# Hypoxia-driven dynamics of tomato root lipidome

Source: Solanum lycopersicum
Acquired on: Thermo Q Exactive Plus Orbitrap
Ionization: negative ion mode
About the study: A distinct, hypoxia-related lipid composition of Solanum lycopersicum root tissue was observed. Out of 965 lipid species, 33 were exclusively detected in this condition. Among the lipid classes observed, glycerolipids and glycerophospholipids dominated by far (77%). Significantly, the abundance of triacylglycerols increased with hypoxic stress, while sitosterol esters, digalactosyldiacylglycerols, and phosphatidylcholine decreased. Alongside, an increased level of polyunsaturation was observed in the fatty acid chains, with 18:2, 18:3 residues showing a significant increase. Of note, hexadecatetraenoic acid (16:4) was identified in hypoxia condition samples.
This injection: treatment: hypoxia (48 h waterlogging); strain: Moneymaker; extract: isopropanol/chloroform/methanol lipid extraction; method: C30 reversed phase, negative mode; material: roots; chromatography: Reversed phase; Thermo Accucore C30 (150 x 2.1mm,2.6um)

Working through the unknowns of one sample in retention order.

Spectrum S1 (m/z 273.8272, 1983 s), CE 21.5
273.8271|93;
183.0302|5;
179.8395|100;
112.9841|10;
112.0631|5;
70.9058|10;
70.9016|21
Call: Likely inorganic or metal-containing ion. This scan alone may not settle the call. (p = 0.78)

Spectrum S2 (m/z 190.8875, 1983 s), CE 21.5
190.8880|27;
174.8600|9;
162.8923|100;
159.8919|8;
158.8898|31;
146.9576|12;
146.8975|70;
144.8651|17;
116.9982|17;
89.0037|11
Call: Likely inorganic or metal-containing ion. (p = 0.80) The spectrum may be mixed.

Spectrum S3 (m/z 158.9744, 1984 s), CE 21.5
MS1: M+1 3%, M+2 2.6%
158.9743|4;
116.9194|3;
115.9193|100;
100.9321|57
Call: Likely inorganic or metal-containing ion. (p = 0.80)

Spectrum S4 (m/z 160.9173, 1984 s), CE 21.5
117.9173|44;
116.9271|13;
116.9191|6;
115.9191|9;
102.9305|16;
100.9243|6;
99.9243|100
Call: Likely inorganic or metal-containing ion. (p = 0.80) The spectrum may be mixed.

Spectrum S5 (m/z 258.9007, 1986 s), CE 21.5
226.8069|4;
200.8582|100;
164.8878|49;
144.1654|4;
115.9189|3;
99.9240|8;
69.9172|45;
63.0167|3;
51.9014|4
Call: Likely inorganic or metal-containing ion. This scan alone may not settle the call. (p = 0.78)

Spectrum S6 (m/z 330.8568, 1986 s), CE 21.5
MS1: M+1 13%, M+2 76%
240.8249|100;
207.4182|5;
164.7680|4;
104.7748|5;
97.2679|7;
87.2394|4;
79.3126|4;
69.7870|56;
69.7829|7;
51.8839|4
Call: Likely inorganic or metal-containing ion. This scan alone may not settle the call. (p = 0.78)

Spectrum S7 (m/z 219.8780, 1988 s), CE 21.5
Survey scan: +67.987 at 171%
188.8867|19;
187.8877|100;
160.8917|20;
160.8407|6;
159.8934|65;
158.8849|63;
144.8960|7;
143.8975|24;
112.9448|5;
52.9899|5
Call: Likely inorganic or metal-containing ion. (p = 0.80)

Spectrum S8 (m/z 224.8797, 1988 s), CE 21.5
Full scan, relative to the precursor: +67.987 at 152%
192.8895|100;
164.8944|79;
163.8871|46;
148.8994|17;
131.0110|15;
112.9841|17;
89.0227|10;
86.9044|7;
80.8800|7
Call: Likely inorganic or metal-containing ion. (p = 0.80)

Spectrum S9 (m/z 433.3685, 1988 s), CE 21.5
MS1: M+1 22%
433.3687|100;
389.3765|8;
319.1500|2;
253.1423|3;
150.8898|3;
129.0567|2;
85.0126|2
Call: Composition C28H49O3-; not identified further. This scan alone may not settle the call.

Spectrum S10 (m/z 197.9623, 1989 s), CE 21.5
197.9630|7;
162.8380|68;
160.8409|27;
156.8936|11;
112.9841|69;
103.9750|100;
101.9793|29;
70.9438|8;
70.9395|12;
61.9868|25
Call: Likely inorganic or metal-containing ion. (p = 0.80) The spectrum may be mixed.

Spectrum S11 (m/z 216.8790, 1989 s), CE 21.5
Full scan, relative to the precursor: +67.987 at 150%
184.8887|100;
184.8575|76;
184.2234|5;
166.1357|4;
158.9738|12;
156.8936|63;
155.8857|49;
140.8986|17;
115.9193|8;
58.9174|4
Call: Likely inorganic or metal-containing ion. (p = 0.80)

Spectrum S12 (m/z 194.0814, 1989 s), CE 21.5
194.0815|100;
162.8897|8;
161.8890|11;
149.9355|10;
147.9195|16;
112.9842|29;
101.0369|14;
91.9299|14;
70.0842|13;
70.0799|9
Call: Likely inorganic or metal-containing ion. This scan alone may not settle the call. (p = 0.78) The spectrum may be mixed.

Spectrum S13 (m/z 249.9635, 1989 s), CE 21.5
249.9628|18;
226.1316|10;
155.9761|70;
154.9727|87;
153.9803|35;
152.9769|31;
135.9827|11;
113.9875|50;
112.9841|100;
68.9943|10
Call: Likely inorganic or metal-containing ion. (p = 0.80) The spectrum may be mixed.

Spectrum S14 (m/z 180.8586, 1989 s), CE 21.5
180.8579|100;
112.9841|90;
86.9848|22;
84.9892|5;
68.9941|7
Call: Likely inorganic or metal-containing ion. (p = 0.80) The spectrum may be mixed.

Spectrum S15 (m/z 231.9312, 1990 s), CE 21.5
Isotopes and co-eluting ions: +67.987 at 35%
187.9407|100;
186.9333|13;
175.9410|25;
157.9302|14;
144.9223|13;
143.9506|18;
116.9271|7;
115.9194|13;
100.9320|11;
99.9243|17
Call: Likely inorganic or metal-containing ion. (p = 0.80)

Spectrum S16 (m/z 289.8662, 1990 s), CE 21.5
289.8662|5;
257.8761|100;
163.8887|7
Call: Likely inorganic or metal-containing ion. This scan alone may not settle the call. (p = 0.78)

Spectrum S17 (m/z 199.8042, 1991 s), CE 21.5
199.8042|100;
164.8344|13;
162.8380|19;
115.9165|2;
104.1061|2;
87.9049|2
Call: Likely inorganic or metal-containing ion. (p = 0.65)

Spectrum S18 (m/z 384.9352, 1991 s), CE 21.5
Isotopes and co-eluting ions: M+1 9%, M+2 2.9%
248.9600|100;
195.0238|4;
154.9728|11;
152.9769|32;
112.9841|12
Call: Likely inorganic or metal-containing ion. (p = 0.80)

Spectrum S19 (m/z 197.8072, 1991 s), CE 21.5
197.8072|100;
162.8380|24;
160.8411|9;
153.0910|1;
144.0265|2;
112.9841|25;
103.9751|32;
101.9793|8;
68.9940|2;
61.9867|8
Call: Likely inorganic or metal-containing ion. (p = 0.80) The spectrum may be mixed.

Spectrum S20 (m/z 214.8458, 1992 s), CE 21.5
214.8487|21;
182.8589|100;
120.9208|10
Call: Likely inorganic or metal-containing ion. This scan alone may not settle the call. (p = 0.78) The spectrum may be mixed.

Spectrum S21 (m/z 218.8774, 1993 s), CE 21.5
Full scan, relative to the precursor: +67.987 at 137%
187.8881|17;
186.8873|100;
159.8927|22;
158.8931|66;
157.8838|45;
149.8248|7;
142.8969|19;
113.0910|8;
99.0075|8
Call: Likely inorganic or metal-containing ion. (p = 0.80)

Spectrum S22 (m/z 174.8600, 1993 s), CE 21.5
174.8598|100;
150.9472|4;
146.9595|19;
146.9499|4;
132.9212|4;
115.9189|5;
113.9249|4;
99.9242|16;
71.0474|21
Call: Likely inorganic or metal-containing ion. (p = 0.65)

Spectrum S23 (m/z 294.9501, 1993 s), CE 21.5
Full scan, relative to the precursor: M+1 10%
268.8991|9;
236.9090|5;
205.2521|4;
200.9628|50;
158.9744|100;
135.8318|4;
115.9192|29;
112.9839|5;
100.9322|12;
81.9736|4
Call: Likely inorganic or metal-containing ion. (p = 0.80)

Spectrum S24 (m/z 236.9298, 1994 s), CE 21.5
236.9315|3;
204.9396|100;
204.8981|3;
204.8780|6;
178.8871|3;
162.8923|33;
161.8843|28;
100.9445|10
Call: Likely inorganic or metal-containing ion. (p = 0.80)

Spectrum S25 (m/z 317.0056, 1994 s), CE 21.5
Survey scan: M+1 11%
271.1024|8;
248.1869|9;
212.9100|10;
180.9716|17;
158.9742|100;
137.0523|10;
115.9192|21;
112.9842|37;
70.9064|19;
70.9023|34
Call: Likely inorganic or metal-containing ion. (p = 0.80)

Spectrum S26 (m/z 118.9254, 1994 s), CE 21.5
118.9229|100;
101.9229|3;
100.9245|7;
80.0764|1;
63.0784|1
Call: Likely inorganic or metal-containing ion. (p = 0.65) The spectrum may be mixed.

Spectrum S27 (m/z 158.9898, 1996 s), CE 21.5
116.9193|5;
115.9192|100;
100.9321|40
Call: Likely inorganic or metal-containing ion. (p = 0.80) The spectrum may be mixed.

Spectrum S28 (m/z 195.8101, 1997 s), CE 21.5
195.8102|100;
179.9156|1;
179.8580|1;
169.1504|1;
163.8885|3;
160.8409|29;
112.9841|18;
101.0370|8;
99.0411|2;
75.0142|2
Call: Likely inorganic or metal-containing ion. (p = 0.80)

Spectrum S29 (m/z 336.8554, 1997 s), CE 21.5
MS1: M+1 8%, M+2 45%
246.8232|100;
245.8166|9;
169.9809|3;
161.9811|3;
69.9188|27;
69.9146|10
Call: Likely inorganic or metal-containing ion. (p = 0.80)

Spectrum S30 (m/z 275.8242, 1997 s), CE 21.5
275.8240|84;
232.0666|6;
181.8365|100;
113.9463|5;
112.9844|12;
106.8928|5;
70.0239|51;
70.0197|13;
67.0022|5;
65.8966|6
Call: Likely inorganic or metal-containing ion. This scan alone may not settle the call. (p = 0.78)
